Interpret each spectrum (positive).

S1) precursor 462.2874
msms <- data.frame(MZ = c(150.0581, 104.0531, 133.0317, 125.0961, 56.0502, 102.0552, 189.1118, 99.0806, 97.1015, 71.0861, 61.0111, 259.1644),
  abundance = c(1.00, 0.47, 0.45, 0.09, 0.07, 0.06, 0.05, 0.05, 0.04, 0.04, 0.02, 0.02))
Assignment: Best ion formula, uncertain: C23H44NO6S+. Retention 9.2 min.
Fragment ions: 189.1118: C9H17O4+; 150.0581: C5H12NO2S+; 133.0317: C5H9O2S+; 125.0961: C8H13O+; 104.0531: C4H10NS+; 102.0552: C4H8NO2+; 99.0806: C6H11O+; 97.1015: C7H13+; 56.0502: C3H6N+

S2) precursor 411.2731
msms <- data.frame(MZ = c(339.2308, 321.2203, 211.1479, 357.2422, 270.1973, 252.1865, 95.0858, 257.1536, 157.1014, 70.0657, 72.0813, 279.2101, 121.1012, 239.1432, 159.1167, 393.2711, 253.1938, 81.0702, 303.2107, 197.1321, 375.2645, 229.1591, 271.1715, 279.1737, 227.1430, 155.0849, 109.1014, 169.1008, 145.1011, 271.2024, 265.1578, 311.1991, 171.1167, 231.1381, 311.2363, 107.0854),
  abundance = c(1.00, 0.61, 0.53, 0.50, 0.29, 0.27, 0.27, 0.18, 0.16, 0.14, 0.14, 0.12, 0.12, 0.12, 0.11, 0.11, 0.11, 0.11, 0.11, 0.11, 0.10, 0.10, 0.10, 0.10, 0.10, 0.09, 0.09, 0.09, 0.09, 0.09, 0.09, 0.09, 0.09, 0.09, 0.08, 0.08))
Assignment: Mass differences fit 3 H2O to 357.2422. Fragments with one fitting formula: 171.1167 C13H15+, 169.1008 C13H13+, 159.1167 C12H15+, 157.1014 C12H13+, 145.1011 C11H13+, 121.1012 C9H13+, 109.1014 C8H13+, 107.0854 C8H11+, 95.0858 C7H11+, 81.0702 C6H9+. Formula: undetermined. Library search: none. Retention 9.2 min.

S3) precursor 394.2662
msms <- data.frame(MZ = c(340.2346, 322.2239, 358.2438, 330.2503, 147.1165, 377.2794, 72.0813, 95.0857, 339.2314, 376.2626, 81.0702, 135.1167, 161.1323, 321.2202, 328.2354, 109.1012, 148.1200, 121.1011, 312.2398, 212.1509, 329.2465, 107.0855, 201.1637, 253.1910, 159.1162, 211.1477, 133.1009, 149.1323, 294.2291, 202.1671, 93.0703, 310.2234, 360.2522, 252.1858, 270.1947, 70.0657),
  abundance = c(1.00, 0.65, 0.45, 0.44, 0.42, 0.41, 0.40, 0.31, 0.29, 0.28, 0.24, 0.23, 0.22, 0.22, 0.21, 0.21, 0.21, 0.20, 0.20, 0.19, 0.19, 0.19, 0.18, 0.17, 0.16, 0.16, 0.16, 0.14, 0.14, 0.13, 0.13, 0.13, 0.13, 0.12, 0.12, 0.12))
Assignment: Mass differences fit 3 H2O to 340.2346, CH2O2 + H2O to 330.2503. Fragments with one fitting formula: 161.1323 C12H17+, 149.1323 C11H17+, 147.1165 C11H15+, 135.1167 C10H15+, 133.1009 C10H13+, 121.1011 C9H13+, 109.1012 C8H13+, 107.0855 C8H11+, 95.0857 C7H11+, 93.0703 C7H9+, 81.0702 C6H9+. Formula: undetermined. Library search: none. Retention 9.2 min.

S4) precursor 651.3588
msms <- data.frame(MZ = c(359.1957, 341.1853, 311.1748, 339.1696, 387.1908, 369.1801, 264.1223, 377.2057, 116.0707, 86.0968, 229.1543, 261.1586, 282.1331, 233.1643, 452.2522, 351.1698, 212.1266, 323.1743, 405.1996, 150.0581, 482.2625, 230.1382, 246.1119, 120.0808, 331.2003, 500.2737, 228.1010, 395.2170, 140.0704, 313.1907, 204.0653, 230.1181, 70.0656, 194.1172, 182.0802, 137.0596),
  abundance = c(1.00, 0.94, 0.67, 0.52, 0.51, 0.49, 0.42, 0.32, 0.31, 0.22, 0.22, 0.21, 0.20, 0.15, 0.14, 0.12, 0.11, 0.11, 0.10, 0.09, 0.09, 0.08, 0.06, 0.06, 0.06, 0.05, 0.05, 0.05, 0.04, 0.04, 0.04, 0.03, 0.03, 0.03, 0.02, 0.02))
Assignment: Best ion formula, uncertain: C32H51N4O10+. Retention 9.2 min.
Fragment ions: 452.2522: C23H36N2O7+•; 405.1996: C18H31NO9+•; 395.2170: C20H31N2O6+; 387.1908: C21H27N2O5+; 369.1801: C21H25N2O4+; 359.1957: C20H27N2O4+; 351.1698: C21H23N2O3+; 341.1853: C20H25N2O3+; 339.1696: C20H23N2O3+; 313.1907: C19H25N2O2+; 311.1748: C19H23N2O2+; 282.1331: C14H20NO5+; 264.1223: C14H18NO4+; 246.1119: C14H16NO3+; 233.1643: C14H21N2O+; 230.1382: C11H20NO4+; 229.1543: C11H21N2O3+; 228.1010: C14H14NO2+; 212.1266: C9H16N4O2+•; 204.0653: C11H10NO3+; 140.0704: C7H10NO2+; 120.0808: C8H10N+; 116.0707: C5H10NO2+; 86.0968: C5H12N+

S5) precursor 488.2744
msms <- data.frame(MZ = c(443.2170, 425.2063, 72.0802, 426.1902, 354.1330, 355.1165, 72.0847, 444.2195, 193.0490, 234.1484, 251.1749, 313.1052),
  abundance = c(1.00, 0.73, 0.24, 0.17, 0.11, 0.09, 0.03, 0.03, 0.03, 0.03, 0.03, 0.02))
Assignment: Mass differences fit C2H7N to 443.2170. Ranked ion formulas (unconfirmed): C22H44NNaO7P+ 0.25; C26H38N3O6+ 0.25. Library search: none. Retention 9.2 min.

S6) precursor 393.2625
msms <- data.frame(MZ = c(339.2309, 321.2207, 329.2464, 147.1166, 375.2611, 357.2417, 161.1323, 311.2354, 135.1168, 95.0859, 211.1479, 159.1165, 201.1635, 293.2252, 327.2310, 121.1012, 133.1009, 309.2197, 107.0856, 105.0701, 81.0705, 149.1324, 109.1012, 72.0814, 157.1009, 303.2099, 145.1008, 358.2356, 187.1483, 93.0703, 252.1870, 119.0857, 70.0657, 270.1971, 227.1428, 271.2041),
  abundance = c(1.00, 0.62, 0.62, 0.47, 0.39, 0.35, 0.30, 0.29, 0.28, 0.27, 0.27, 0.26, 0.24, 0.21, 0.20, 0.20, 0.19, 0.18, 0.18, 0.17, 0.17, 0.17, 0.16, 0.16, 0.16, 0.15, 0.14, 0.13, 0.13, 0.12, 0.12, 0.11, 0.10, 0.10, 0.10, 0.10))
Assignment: Mass differences fit 2 H2O to 357.2417, 3 H2O to 339.2309, CH2O2 + H2O to 329.2464. Fragments with one fitting formula: 161.1323 C12H17+, 159.1165 C12H15+, 157.1009 C12H13+, 149.1324 C11H17+, 147.1166 C11H15+, 145.1008 C11H13+, 135.1168 C10H15+, 133.1009 C10H13+, 121.1012 C9H13+, 119.0857 C9H11+, 109.1012 C8H13+, 107.0856 C8H11+, 105.0701 C8H9+, 95.0859 C7H11+, 93.0703 C7H9+. Formula: undetermined. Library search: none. Retention 9.2 min.

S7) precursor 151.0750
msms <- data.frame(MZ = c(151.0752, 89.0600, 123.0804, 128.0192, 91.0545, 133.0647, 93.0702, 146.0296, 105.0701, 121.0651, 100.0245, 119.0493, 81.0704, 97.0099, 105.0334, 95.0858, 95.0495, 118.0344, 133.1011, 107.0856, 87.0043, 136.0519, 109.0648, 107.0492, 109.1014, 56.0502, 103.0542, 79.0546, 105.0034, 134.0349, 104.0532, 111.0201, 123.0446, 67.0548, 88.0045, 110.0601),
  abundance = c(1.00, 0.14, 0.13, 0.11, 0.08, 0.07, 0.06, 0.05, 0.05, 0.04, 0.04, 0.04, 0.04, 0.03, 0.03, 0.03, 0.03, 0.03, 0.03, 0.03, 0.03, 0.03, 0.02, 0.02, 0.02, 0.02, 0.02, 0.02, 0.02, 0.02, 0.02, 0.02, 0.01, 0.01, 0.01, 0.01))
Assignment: Ion formula C9H11O2+; adduct and structure open. Retention 9.2 min.
Fragment ions: 151.0752: precursor; 136.0519: C8H8O2+•; 133.0647: C9H9O+; 123.0804: C8H11O+; 123.0446: C7H7O2+; 121.0651: C8H9O+; 119.0493: C8H7O+; 109.0648: C7H9O+; 107.0856: C8H11+; 107.0492: C7H7O+; 105.0701: C8H9+; 105.0334: C7H5O+; 103.0542: C8H7+; 95.0858: C7H11+; 95.0495: C6H7O+; 93.0702: C7H9+; 91.0545: C7H7+; 81.0704: C6H9+; 79.0546: C6H7+; 67.0548: C5H7+

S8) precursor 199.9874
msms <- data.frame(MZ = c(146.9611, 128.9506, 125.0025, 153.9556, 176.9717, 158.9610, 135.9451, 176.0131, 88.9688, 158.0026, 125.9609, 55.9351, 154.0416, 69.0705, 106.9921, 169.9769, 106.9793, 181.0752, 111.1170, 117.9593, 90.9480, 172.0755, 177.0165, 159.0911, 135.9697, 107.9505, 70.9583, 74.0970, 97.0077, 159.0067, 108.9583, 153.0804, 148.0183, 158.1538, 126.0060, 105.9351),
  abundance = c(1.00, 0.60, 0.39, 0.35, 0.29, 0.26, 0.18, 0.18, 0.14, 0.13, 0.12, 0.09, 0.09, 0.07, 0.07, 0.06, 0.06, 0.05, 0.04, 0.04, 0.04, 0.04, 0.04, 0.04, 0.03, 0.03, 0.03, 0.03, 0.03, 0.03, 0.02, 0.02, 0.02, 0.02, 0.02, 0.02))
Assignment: Probably not a sample metabolite as such: iron adduct ion, FeC5H8N2O3+. Retention 9.2 min.

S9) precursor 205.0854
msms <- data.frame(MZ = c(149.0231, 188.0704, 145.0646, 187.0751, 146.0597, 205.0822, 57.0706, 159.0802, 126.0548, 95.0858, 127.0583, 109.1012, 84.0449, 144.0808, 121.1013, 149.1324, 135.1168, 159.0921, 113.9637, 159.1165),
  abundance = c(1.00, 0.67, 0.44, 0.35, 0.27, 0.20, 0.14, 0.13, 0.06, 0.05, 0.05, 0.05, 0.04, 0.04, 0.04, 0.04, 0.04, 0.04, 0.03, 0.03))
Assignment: C12H13O3+; most likely C12H12O3 as [M+H]+. No structure assigned. Retention 9.2 min.
Fragment ions: 187.0751: C12H11O2+; 159.0802: C11H11O+; 149.0231: C8H5O3+; 145.0646: C10H9O+; 121.1013: C9H13+; 57.0706: C4H9+
Ranked candidates for C12H14O4 [M+H-H2O]+: Monobutyl phthalate, CCCCOC(=O)c1ccccc1C(=O)O: 0.09; Diethyl phthalate, CCOC(=O)c1ccccc1C(=O)OCC: 0.04; other: 0.87

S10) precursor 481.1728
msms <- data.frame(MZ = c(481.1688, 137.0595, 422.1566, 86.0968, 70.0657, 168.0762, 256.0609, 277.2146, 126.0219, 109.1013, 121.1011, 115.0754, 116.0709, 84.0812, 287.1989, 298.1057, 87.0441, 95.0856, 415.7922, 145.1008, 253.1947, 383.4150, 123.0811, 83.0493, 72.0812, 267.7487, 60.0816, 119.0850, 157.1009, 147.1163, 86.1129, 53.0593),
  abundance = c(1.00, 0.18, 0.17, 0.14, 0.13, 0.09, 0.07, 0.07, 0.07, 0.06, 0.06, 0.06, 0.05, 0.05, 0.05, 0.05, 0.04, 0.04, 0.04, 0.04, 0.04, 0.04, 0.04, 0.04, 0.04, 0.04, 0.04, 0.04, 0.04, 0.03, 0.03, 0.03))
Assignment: Fragments with one fitting formula: 168.0762 C7H10N3O2+, 157.1009 C12H13+, 145.1008 C11H13+, 121.1011 C9H13+, 116.0709 C5H10NO2+, 115.0754 C6H11O2+, 109.1013 C8H13+, 95.0856 C7H11+, 87.0441 C4H7O2+, 86.0968 C5H12N+, 84.0812 C5H10N+, 83.0493 C5H7O+, 72.0812 C4H10N+. Possible markers: 86.0968 (leucine or isoleucine immonium), 84.0812 (lysine or pipecolate immonium). Formula: undetermined. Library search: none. Retention 9.2 min.

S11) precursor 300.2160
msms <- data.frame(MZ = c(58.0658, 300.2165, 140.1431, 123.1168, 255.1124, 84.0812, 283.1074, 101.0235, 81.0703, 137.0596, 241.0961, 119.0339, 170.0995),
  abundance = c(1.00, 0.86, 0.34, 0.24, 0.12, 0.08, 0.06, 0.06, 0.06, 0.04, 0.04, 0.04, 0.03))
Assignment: C16H30NO4+; most likely C16H29NO4 as [M+H]+. No structure assigned. Retention 9.2 min.
Fragment ions: 300.2165: precursor; 140.1431: C9H18N+; 137.0596: C8H9O2+; 123.1168: C9H15+; 101.0235: C4H5O3+; 84.0812: C5H10N+; 81.0703: C6H9+; 58.0658: C3H8N+
Ranked candidates for C16H29NO4 [M+H]+: CC(C)OC(=O)CCC(=O)OC1CC(C)(C)NC(C)(C)C1: 0.15; CC1(C)CC(OC(=O)CCCCCC(=O)O)CC(C)(C)N1 (in silico): 0.03; CCCOC(=O)CCC(=O)OC1CC(C)(C)NC(C)(C)C1 (in silico): 0.03; other: 0.79

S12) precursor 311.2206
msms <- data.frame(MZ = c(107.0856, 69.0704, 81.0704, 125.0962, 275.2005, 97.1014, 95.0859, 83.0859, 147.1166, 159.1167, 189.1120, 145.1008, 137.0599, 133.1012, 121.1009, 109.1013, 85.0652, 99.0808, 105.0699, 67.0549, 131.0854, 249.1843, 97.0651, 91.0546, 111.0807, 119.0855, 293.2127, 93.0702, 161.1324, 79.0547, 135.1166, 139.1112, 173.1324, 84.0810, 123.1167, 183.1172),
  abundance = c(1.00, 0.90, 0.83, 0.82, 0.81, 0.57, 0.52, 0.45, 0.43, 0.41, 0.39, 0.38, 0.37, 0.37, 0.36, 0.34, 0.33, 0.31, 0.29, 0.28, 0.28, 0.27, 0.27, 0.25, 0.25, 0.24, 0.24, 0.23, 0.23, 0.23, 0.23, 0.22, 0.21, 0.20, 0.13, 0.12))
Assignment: Mass differences fit 2 H2O to 275.2005. Fragments with one fitting formula: 161.1324 C12H17+, 147.1166 C11H15+, 137.0599 C8H9O2+, 135.1166 C10H15+, 133.1012 C10H13+, 125.0962 C8H13O+, 123.1167 C9H15+, 121.1009 C9H13+, 119.0855 C9H11+, 111.0807 C7H11O+, 109.1013 C8H13+, 107.0856 C8H11+, 105.0699 C8H9+, 99.0808 C6H11O+, 97.1014 C7H13+, 97.0651 C6H9O+, 95.0859 C7H11+, 93.0702 C7H9+, 91.0546 C7H7+, 85.0652 C5H9O+, 84.0810 C5H10N+, 83.0859 C6H11+. Possible markers: 91.0546 (benzyl or tropylium), 84.0810 (lysine or pipecolate immonium). Formula: undetermined. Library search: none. Retention 9.2 min.

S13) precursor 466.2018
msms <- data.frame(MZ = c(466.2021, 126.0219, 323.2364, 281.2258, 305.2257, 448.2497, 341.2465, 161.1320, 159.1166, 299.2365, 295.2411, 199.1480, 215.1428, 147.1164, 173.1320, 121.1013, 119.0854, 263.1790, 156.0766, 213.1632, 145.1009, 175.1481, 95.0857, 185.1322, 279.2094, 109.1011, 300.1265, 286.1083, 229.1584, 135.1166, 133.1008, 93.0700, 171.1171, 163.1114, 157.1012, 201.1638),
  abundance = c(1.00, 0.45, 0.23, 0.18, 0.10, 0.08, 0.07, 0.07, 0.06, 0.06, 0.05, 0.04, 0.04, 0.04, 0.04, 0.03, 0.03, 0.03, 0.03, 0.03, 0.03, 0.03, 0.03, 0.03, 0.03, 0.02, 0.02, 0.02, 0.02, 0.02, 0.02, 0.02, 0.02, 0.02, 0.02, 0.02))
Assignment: Fragments with one fitting formula: 173.1320 C13H17+, 161.1320 C12H17+, 159.1166 C12H15+, 156.0766 C6H10N3O2+, 147.1164 C11H15+, 145.1009 C11H13+, 135.1166 C10H15+, 121.1013 C9H13+, 119.0854 C9H11+, 109.1011 C8H13+, 95.0857 C7H11+. Formula: undetermined. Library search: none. Retention 9.3 min.

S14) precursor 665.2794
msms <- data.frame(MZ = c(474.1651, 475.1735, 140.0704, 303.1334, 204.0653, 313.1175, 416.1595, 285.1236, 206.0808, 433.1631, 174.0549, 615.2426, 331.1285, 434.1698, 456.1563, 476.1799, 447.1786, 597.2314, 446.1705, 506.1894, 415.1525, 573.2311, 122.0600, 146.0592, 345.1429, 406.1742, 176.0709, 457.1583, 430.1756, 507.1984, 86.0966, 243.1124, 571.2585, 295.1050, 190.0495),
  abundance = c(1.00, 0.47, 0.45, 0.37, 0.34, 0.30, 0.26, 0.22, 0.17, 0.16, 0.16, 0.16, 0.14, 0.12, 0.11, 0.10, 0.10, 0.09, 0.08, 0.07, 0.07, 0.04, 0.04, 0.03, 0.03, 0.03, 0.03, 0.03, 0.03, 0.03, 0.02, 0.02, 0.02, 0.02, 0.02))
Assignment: Best ion formula, uncertain: C34H41N4O10+. Retention 9.3 min.
Fragment ions: 476.1799: C23H28N2O9+•; 475.1735: C26H25N3O6+•; 474.1651: C26H24N3O6+; 456.1563: C26H22N3O5+; 446.1705: C25H24N3O5+; 434.1698: C24H24N3O5+; 433.1631: C24H23N3O5+•; 416.1595: C24H22N3O4+; 331.1285: C17H19N2O5+; 313.1175: C17H17N2O4+; 303.1334: C16H19N2O4+; 285.1236: C16H17N2O3+; 206.0808: C11H12NO3+; 204.0653: C11H10NO3+; 174.0549: C10H8NO2+; 140.0704: C7H10NO2+

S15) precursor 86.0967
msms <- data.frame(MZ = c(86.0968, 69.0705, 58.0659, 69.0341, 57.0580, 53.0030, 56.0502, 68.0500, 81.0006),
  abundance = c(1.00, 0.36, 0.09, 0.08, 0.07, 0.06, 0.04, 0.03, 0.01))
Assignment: Mass differences fit NH3 to 69.0705, C2H4 to 58.0659. Formula: undetermined. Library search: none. Retention 9.3 min.

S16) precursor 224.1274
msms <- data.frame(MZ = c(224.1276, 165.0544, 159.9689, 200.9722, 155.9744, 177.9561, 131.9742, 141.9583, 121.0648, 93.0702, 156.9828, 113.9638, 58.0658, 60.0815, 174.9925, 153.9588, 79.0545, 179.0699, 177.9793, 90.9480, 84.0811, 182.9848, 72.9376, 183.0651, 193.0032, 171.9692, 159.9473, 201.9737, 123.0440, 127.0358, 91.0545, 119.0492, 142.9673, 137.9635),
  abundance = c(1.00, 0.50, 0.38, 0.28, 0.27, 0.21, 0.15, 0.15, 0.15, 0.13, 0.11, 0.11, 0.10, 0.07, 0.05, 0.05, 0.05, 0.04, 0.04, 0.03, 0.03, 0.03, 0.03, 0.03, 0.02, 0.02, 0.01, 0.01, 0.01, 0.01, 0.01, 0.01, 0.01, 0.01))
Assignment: Best ion formula, uncertain: C12H18NO3+. Retention 9.3 min.

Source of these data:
Organism: Mus musculus
Treatment: high-fat diet
Title: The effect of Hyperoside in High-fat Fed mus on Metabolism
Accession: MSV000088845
